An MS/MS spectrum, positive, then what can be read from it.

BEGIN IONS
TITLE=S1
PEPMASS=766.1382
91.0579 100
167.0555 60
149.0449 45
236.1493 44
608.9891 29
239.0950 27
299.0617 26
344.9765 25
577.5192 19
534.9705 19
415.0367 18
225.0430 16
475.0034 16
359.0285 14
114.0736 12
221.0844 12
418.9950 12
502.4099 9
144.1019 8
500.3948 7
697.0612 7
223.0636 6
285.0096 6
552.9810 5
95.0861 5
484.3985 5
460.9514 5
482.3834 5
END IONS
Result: Reads as siloxane background ion. A better scan would help confirm this. RT = 11.0 min

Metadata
Source given for the study: environmental samples
Instrument: Q Exactive
Preparation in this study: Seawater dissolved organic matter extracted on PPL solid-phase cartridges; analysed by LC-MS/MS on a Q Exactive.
Run details: material: seawater dissolved organic matter (PPL extract); extract: PPL solid phase extraction; setting: coastal survey (SMART)
Title: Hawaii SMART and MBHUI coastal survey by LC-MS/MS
Tags: DOM, Hawaii, Non-targeted LC-MS/MS
